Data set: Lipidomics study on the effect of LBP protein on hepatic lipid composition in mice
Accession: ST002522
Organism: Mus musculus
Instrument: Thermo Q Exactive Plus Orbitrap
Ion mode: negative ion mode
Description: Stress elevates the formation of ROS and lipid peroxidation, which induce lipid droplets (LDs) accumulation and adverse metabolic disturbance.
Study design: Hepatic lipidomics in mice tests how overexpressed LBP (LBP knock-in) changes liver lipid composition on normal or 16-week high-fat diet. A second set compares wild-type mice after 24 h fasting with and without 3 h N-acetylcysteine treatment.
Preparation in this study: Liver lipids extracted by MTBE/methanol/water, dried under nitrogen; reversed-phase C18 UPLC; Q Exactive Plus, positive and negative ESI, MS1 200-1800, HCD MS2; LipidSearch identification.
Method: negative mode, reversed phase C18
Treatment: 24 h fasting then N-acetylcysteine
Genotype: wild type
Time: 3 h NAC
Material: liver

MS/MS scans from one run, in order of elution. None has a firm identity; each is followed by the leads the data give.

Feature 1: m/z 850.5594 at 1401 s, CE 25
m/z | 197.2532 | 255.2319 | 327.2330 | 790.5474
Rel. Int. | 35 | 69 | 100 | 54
annotation | - | C16H31O2- | C22H31O2- | -
Interpretation: Best ion formula, uncertain: C47H81NO10P-. Class: Glycerophospholipids.

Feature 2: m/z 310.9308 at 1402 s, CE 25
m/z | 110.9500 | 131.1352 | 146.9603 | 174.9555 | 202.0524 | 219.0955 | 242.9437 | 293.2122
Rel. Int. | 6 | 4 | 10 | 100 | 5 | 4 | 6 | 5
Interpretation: Likely inorganic or metal-containing ion. The spectrum may be mixed.

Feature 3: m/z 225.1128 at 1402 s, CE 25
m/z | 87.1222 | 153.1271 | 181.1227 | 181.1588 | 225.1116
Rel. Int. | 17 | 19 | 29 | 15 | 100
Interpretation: Best ion formula, uncertain: C12H17O4-. A better scan would help confirm this. The spectrum may be mixed.

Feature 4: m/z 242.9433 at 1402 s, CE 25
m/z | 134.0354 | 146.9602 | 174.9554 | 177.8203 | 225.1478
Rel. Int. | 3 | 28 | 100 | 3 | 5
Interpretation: Likely inorganic or metal-containing ion. A better scan would help confirm this. The spectrum may be mixed.

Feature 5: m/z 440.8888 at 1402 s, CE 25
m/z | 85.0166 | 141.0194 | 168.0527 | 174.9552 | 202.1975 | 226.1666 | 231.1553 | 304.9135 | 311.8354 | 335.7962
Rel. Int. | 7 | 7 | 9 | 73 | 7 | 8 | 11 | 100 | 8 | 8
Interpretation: Likely inorganic or metal-containing ion. A better scan would help confirm this.

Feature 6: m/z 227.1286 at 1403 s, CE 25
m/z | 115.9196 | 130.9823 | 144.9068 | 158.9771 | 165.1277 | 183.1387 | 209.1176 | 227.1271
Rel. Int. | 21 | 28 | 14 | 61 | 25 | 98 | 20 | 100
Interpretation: Precursor loses CO2 to 183.1387. The spectrum may be mixed.

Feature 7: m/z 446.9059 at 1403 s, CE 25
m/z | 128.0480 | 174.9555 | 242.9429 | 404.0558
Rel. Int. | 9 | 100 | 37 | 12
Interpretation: Likely inorganic or metal-containing ion.

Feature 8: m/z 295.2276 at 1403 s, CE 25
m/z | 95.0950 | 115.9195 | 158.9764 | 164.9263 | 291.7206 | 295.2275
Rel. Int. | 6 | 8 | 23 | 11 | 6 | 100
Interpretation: Best ion formula, uncertain: C18H31O3-. Another ion of the same compound would help confirm this.

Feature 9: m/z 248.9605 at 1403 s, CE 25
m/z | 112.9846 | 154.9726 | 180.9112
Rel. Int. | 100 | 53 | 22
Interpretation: Likely inorganic or metal-containing ion. The spectrum may be mixed.

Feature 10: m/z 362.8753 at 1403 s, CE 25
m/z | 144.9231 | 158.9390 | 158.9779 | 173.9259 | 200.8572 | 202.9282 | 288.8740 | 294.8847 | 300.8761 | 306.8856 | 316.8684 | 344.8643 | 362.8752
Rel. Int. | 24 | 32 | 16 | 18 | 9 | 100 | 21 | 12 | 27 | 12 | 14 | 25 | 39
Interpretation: Likely inorganic or metal-containing ion.

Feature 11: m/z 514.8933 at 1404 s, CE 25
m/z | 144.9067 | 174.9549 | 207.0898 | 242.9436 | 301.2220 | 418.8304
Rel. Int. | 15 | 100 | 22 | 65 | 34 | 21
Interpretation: Likely inorganic or metal-containing ion.

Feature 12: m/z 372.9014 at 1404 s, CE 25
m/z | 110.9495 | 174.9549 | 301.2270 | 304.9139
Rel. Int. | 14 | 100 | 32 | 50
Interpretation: Likely inorganic or metal-containing ion. A better scan would help confirm this.

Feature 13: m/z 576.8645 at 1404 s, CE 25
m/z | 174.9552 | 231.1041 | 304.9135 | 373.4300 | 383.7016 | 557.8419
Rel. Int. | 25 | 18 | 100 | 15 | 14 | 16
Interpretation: Likely inorganic or metal-containing ion.

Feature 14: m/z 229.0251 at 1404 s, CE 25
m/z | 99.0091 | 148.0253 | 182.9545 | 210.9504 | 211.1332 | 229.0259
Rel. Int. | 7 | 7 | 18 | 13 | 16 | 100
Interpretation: Likely inorganic or metal-containing ion. A better scan would help confirm this. The spectrum may be mixed.

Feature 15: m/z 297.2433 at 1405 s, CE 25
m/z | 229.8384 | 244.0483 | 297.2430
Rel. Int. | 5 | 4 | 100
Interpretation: Composition C18H33O3-; not identified further. A better scan would help confirm this.
